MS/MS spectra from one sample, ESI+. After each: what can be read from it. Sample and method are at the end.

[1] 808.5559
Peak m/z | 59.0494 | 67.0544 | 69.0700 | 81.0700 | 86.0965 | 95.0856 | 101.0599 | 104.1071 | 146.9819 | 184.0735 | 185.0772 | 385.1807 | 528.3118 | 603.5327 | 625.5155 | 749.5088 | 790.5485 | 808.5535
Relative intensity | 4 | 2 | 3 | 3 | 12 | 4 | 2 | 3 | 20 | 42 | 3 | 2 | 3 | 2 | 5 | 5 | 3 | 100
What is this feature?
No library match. No formula scored well. Fragments with one fitting formula: 104.1071 C5H14NO+, 101.0599 C5H9O2+, 95.0856 C7H11+, 86.0965 C5H12N+, 81.0700 C6H9+, 69.0700 C5H9+, 67.0544 C5H7+, 59.0494 C3H7O+. Retention 469 s.

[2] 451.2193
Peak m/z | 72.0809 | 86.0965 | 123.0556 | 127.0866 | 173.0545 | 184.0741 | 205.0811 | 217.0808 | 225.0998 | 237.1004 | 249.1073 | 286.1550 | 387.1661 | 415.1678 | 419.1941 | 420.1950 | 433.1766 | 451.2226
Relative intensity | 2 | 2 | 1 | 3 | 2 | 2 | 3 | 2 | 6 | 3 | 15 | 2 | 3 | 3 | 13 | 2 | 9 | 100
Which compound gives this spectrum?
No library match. No formula scored well. Losses from the precursor: CH4O to 419.1941. Fragments with one fitting formula: 127.0866 C6H11N2O+, 123.0556 C6H7N2O+, 86.0965 C5H12N+, 72.0809 C4H10N+. Retention 228 s.

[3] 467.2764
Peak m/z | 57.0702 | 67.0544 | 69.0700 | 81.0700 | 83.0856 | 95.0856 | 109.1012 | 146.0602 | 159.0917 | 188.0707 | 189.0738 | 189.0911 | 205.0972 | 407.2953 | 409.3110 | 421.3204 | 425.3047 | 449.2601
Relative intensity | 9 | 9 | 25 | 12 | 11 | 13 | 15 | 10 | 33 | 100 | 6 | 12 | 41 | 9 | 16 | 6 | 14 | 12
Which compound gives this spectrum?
Best ion formula, uncertain: C27H40NaO5+. Another ion of the same compound would help confirm this. Retention 471 s.

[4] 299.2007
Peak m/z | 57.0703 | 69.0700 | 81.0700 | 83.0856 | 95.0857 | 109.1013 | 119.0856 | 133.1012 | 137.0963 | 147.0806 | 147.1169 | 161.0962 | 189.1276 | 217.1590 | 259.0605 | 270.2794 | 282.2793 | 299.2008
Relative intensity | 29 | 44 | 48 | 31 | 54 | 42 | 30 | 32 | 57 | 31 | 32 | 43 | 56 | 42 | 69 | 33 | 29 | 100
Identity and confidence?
Composition C20H27O2+; not identified further. Retention 390 s.
Peak assignments: 57.0703 = C4H9+ | 69.0700 = C5H9+ | 81.0700 = C6H9+ | 83.0856 = C6H11+ | 95.0857 = C7H11+ | 109.1013 = C8H13+ (C12H14O2 lost) | 119.0856 = C9H11+ (C11H16O2 lost) | 133.1012 = C10H13+ (C10H14O2 lost) | 137.0963 = C9H13O+ (C11H14O lost) | 147.0806 = C10H11O+ (C10H16O lost) | 147.1169 = C11H15+ (C9H12O2 lost) | 161.0962 = C11H13O+ (C9H14O lost) | 189.1276 = C13H17O+ (C7H10O lost) | 217.1590 = C15H21O+ (C5H6O lost) | 299.2008 = C20H27O2+ (precursor)

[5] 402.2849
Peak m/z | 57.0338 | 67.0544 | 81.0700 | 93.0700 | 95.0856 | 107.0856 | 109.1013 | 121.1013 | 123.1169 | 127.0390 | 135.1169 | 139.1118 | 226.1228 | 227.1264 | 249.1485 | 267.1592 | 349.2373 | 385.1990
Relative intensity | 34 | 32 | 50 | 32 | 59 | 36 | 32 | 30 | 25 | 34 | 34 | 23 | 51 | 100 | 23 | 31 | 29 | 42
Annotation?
Likely formula C21H36O6 ([M+NH4]+, ion C21H40NO6+). Retention 316 s.
Peak assignments: 57.0338 = C3H5O+ | 67.0544 = C5H7+ | 81.0700 = C6H9+ | 93.0700 = C7H9+ | 95.0856 = C7H11+ | 107.0856 = C8H11+ | 109.1013 = C8H13+ | 123.1169 = C9H15+ | 127.0390 = C6H7O3+ | 135.1169 = C10H15+ | 139.1118 = C9H15O+ | 349.2373 = C21H33O4+ (2 H2O + NH3 lost)

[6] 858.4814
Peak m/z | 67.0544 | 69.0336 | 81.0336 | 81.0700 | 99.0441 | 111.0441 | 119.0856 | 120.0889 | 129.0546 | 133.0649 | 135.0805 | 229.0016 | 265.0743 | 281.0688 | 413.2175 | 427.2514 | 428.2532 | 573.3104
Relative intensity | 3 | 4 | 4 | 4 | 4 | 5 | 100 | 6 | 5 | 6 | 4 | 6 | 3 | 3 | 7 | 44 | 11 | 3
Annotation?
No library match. No formula scored well. Fragments with one fitting formula: 129.0546 C6H9O3+, 119.0856 C9H11+, 111.0441 C6H7O2+. Retention 626 s.

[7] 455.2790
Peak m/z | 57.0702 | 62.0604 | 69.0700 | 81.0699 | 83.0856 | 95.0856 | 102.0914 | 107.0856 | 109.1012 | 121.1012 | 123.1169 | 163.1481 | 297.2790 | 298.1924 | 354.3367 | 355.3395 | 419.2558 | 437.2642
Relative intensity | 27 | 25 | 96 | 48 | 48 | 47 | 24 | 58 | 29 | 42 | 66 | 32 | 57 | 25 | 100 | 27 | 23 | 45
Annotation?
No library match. No formula scored well. Fragments with one fitting formula: 163.1481 C12H19+, 123.1169 C9H15+, 109.1012 C8H13+, 107.0856 C8H11+, 102.0914 C5H12NO+, 95.0856 C7H11+, 83.0856 C6H11+, 81.0699 C6H9+, 69.0700 C5H9+, 62.0604 C2H8NO+, 57.0702 C4H9+. Retention 457 s.

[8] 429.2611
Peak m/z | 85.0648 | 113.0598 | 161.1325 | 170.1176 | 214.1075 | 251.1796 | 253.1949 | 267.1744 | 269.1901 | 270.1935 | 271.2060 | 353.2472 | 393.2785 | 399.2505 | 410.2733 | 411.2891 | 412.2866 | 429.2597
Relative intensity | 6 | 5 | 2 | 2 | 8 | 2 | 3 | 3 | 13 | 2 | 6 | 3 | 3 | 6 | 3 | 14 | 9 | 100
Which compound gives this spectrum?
Likely formula C24H38O5 ([M+Na]+, ion C24H38NaO5+). Another ion of the same compound would help confirm this. Retention 370 s.
Peak assignments: 85.0648 = C5H9O+ | 113.0598 = C6H9O2+ | 161.1325 = C12H17+ | 253.1949 = C19H25+ (C5H13NaO5 lost) | 269.1901 = C19H25O+ (C5H13NaO4 lost) | 271.2060 = C19H27O+ (C5H11NaO4 lost) | 353.2472 = C24H33O2+ (H5NaO3 lost) | 399.2505 = C23H36NaO4+ (CH2O lost) | 429.2597 = C24H38NaO5+ (precursor)

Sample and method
Species: Alternaria
Acquired on: Q Exactive
Study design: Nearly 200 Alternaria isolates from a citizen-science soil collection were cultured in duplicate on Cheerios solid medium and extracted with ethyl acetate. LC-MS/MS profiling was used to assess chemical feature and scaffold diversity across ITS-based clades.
Extract: ethyl acetate
Time: 3 weeks
Material: fungal culture extract
Method: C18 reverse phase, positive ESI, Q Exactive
Dataset: Chemical and Genetic Fungal Diversity
